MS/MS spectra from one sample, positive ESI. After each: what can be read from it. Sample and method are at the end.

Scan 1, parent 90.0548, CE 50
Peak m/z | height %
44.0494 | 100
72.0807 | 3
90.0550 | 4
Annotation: [M+H]+ of C3H7NO2; best candidate, uncertain: Alanine, CC(N)C(=O)O. Class: Carboxylic acids and derivatives. Confidence 0.51. Retention 18.2 min.
Candidates for C3H7NO2 [M+H]+, with the chance of each: Alanine, CC(N)C(=O)O: 51%; Sarcosine, CNCC(=O)O: 13%; other: 36%
Assigned peaks: 44.0494 = C2H6N+ loss of CH2O2; 90.0550 = C3H8NO2+ precursor

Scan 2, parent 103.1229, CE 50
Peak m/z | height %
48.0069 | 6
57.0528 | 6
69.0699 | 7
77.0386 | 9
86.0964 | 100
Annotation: Likely Cadaverine, NCCCCCN (C5H14N2, [M+H]+). Confidence 0.86. Retention 18.2 min.
Candidates for C5H14N2 [M+H]+, with the chance of each: Cadaverine, NCCCCCN: 86%; other: 14%
Assigned peaks: 86.0964 = C5H12N+ loss of NH3

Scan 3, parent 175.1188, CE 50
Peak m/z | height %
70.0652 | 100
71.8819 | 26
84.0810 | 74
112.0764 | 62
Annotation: Ion C6H15N4O2+, likely [M+H]+ of C6H14N4O2; structure open. Confidence 0.86. The spectrum may be mixed. Retention 18.2 min.
Candidates for C6H14N4O2 [M+H]+, with the chance of each: Arginine, NC(N)=NCCCC(N)C(=O)O: 37%; other: 63%
Assigned peaks: 70.0652 = C4H8N+ loss of C2H7N3O2; 84.0810 = C5H10N+ loss of CH5N3O2

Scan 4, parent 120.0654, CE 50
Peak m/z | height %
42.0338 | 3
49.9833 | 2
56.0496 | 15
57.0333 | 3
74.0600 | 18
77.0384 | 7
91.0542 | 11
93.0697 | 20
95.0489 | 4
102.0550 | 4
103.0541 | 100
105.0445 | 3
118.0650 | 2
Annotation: Composition C4H10NO3+; not identified further. The spectrum may be mixed. Retention 18.2 min.

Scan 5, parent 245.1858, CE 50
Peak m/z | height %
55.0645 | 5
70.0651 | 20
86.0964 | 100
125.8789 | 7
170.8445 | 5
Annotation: Ion C12H25N2O3+, likely [M+H]+ of C12H24N2O3; structure open. Class: Carboxylic acids and derivatives. Confidence 0.84. Retention 18.2 min.
Candidates for C12H24N2O3 [M+H]+, with the chance of each: H-Leu-Ile-OH, CCC(C)C(NC(=O)C(N)CC(C)C)C(=O)O: 29%; other: 71%
Assigned peaks: 70.0651 = C4H8N+ loss of C8H17NO3; 86.0964 = C5H12N+ loss of C7H13NO3

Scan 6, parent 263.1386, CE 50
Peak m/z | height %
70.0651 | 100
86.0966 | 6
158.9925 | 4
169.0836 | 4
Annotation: Ion formula probably C14H19N2O3+. Confidence 0.71. Retention 18.2 min.
Candidates for C14H18N2O3 [M+H]+, with the chance of each: Prolylyphenylalanine, O=C(O)C(Cc1ccccc1)NC(=O)C1CCCN1: 29%; other: 71%
Assigned peaks: 70.0651 = C4H8N+ loss of C10H11NO3; 86.0966 = C5H12N+ loss of C9H7NO3

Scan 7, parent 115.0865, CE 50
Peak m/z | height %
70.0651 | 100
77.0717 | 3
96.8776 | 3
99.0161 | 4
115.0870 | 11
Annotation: Ion C5H11N2O+, likely [M+H]+ of C5H10N2O; structure open. Class: Carboxylic acids and derivatives. Confidence 0.83. Retention 18.2 min.
Candidates for C5H10N2O [M+H]+, with the chance of each: prolinamide, NC(=O)C1CCCN1: 30%; 3-aminopiperidin-2-one, NC1CCCNC1=O: 3%; other: 67%
Assigned peaks: 70.0651 = C4H8N+ loss of CH3NO; 115.0870 = C5H11N2O+ precursor

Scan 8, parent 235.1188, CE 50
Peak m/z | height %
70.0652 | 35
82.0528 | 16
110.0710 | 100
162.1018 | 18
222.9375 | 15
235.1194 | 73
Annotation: Likely Cyclo(his-pro), O=C1C(Cc2cnc[nH]2)N=C(O)C2CCCN12 (C11H14N4O2, [M+H]+). Class: Carboxylic acids and derivatives. Confidence 0.85. Retention 18.2 min.
Candidates for C11H14N4O2 [M+H]+, with the chance of each: Cyclo(his-pro), O=C1C(Cc2cnc[nH]2)N=C(O)C2CCCN12: 85%; other: 15%
Assigned peaks: 70.0652 = C4H8N+ pyrrolinium (proline/pyrrolidine immonium); 110.0710 = C5H8N3+ histidine immonium; 162.1018 = C9H12N3+ loss of C2H3NO2; 235.1194 = C11H15N4O2+ precursor

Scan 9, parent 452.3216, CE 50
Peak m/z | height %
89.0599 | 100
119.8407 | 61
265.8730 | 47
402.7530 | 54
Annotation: Composition C22H46NO8+; not identified further. A better scan would help confirm this. Much of the strong signal is not assigned to this ion. Retention 18.2 min.

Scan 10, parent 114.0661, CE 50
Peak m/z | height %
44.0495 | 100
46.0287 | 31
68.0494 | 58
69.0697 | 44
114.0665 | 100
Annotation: Ion C4H8N3O+, likely [M+H]+ of C4H7N3O; structure open. Confidence 0.86. The spectrum may be mixed. Retention 18.2 min.
Candidates for C4H7N3O [M+H]+, with the chance of each: Creatinine, CN1CC(=O)NC1=N: 14%; other: 86%
Assigned peaks: 44.0495 = C2H6N+ loss of C2H2N2O; 46.0287 = CH4NO+ loss of C3H4N2; 114.0665 = C4H8N3O+ precursor

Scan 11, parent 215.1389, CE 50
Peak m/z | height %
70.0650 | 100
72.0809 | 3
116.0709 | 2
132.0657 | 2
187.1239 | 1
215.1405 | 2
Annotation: [M+H]+ of C10H18N2O3; probably H-Pro-Val-OH, CC(C)C(NC(=O)C1CCCN1)C(=O)O or a near isomer. Class: Carboxylic acids and derivatives. Confidence 0.78. Retention 18.2 min.
Candidates for C10H18N2O3 [M+H]+, with the chance of each: H-Pro-Val-OH, CC(C)C(NC(=O)C1CCCN1)C(=O)O: 78%; other: 22%
Assigned peaks: 70.0650 = C4H8N+ loss of C6H11NO3; 215.1405 = C10H19N2O3+ precursor

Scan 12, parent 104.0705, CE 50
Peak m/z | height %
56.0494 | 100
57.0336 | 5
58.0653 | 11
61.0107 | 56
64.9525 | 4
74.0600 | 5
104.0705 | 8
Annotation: Ion C4H10NO2+, likely [M+H]+ of C4H9NO2; structure open. Confidence 0.86. Retention 18.2 min.
Candidates for C4H9NO2 [M+H]+, with the chance of each: (3-aminooxetan-3-yl)methanol, NC1(CO)COC1: 11%; other: 89%
Assigned peaks: 56.0494 = C3H6N+ loss of CH4O2; 57.0336 = C3H5O+ loss of CH5NO; 58.0653 = C3H8N+ loss of CH2O2; 74.0600 = C3H8NO+ loss of CH2O; 104.0705 = C4H10NO2+ precursor

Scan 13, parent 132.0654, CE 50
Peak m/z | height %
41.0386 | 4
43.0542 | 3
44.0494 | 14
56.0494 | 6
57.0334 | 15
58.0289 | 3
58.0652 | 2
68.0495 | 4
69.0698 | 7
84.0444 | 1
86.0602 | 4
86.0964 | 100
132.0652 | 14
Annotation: Composition C5H10NO3+; not identified further. Much of the strong signal is not assigned to this ion. The spectrum may be mixed. Retention 18.2 min.

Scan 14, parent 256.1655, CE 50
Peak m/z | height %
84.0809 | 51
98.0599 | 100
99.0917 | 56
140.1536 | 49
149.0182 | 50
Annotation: Ion formula probably C12H22N3O3+. Confidence 0.51. Retention 18.2 min.
Candidates for C12H21N3O3 [M+H]+, with the chance of each: COC(=O)CCC1CNC(=O)C2NCCC2N1C: 28%; other: 72%
Assigned peaks: 84.0809 = C5H10N+ loss of C7H12N2O3; 98.0599 = C5H8NO+ loss of C7H14N2O2; 99.0917 = C5H11N2+ loss of C7H11NO3

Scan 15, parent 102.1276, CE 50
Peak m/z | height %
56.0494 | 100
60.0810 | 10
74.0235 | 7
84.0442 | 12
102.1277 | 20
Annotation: Composition C6H16N+; not identified further. The spectrum may be mixed. Retention 18.2 min.

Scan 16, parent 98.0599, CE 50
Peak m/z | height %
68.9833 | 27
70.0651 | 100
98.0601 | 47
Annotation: [M+H-H2O]+ of C5H9NO2; best candidate, uncertain: Proline, O=C(O)C1CCCN1. A better scan would help confirm this. Confidence 0.53. Retention 18.2 min.
Candidates for C5H9NO2 [M+H-H2O]+, with the chance of each: Proline, O=C(O)C1CCCN1: 53%; other: 47%
Assigned peaks: 70.0651 = C4H8N+ loss of CO; 98.0601 = C5H8NO+ precursor

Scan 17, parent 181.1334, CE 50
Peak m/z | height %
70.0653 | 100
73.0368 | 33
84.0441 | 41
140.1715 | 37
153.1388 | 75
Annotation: Ion C10H17N2O+, likely [M+H]+ of C10H16N2O; structure open. Confidence 0.84. The spectrum may be mixed. Retention 18.3 min.
Candidates for C10H16N2O [M+H]+, with the chance of each: Smipine, O=CN1CCCCC1C1=NCCC1: 15%; 2-(3,4-dihydro-2H-pyrrol-4-yl)piperidine-1-carbaldehyde, O=CN1CCCCC1C1C=NCC1: 8%; other: 77%
Assigned peaks: 70.0653 = C4H8N+ loss of C6H9NO; 84.0441 = C4H6NO+ loss of C6H11N; 153.1388 = C9H17N2+ loss of CO

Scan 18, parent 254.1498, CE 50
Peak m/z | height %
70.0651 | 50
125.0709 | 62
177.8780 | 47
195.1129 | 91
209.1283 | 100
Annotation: Ion formula probably C12H20N3O3+. Confidence 0.70. Retention 18.3 min.
Assigned peaks: 70.0651 = C4H8N+ loss of C8H12N2O3; 125.0709 = C6H9N2O+ loss of C6H11NO2; 195.1129 = C10H15N2O2+ loss of C2H5NO; 209.1283 = C11H17N2O2+ loss of CH3NO

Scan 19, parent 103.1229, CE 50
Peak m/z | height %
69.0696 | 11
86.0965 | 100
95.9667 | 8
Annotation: Ion C5H15N2+, likely [M+H]+ of C5H14N2; structure open. Class: Organonitrogen compounds. Confidence 0.85. Retention 18.3 min.
Candidates for C5H14N2 [M+H]+, with the chance of each: Cadaverine, NCCCCCN: 37%; Dimethylaminopropylamine, CN(C)CCCN: 6%; N'-methyl-N'-propan-2-ylmethanediamine, CC(C)N(C)CN: 6%; other: 51%
Assigned peaks: 86.0965 = C5H12N+ loss of NH3

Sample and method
Organism or sample type: Escherichia coli
Instrument: Thermo Orbitrap Exploris 240
Material: culture supernatant
Time: 4 h
Strain: clinical isolate
Dose: 4x MIC
Data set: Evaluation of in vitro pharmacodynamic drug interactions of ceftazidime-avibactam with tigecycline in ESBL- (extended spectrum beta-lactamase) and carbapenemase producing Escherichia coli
